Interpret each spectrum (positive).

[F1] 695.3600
695.3595 999 C34H56NaO13+ (precursor)
693.3923 86
638.3157 82
637.3162 289 C31H50NaO12+ (loss of C3H6O)
636.3493 110
635.3375 192 C32H52NaO11+ (loss of C2H4O2)
615.3323 105 C29H52NaO12+ (loss of C5H4O)
577.2996 161
575.3102 91
555.3087 98
517.2767 105 C27H42NaO8+
457.2581 145
395.2561 144 C24H36NaO3+
199.1499 82
173.1311 88
145.0984 172
133.0876 116
89.0583 135
Interpretation: Best ion formula, uncertain: C34H56NaO13+. A better scan would help confirm this. Estimated probability 0.79. tR 6.1 min.

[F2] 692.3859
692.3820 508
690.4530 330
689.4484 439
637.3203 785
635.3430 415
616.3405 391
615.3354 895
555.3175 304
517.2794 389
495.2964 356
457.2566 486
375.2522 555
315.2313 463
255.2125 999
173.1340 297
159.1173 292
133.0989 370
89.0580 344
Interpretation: Best ion formula, uncertain: C33H58NO14+. A better scan would help confirm this. tR 6.1 min.

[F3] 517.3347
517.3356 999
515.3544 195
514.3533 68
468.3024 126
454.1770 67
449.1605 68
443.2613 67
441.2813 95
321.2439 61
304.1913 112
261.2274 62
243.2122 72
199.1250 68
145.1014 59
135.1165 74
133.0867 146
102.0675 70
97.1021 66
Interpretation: Small ions: 145.1014 C11H13+, 135.1165 C10H15+. tR 6.0 min.

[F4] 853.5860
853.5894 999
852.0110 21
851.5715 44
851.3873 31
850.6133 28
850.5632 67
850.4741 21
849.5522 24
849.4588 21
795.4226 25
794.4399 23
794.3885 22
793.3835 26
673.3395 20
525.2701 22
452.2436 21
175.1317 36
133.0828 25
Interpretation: Best ion formula, uncertain: C42H86NaO15+. Another ion of the same compound would help confirm this. tR 6.1 min.

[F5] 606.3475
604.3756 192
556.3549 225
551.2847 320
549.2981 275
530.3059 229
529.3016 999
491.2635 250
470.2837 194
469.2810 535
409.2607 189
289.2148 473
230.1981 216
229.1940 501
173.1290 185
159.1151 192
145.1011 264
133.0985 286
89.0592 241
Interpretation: Best ion formula, uncertain: C29H52NO12+. A better scan would help confirm this. tR 6.0 min.

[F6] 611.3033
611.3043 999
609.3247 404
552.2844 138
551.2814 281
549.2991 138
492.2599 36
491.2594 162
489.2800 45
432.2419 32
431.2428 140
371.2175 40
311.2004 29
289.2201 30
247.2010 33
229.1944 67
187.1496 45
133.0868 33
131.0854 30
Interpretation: Best ion formula, uncertain: C29H48NaO12+. A better scan would help confirm this. tR 6.0 min.

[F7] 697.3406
697.3401 999 C33H54NaO14+ (precursor)
695.3611 192
638.3251 29
637.3189 151 C31H50NaO12+ (loss of C2H4O2)
635.3375 25 C32H52NaO11+ (loss of CH2O3)
578.2957 28
577.3003 73 C31H45O10+
575.3234 18
517.2786 51
458.2651 16
457.2546 48 C25H38NaO6+
397.2313 23
255.2086 33
177.1106 25
147.1163 19 C11H15+
145.1025 18
133.0855 22
89.0584 18
Interpretation: Best ion formula, uncertain: C33H54NaO14+. A better scan would help confirm this. Estimated probability 0.76. tR 6.1 min.

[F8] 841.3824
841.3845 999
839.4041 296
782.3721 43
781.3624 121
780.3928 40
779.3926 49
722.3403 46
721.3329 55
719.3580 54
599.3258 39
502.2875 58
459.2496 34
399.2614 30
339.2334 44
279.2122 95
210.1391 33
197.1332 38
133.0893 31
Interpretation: Best ion formula, uncertain: C39H62NaO18+. Another ion of the same compound would help confirm this. tR 6.1 min.

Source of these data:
Organism or sample type: Homo sapiens
Acquired on: maXis impact HD
Run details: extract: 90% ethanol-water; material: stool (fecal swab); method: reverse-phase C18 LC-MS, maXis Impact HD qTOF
Dataset: American Gut Phase 1 - Metabolomics
Keywords: human, stool, fecal, metabolome
Accession: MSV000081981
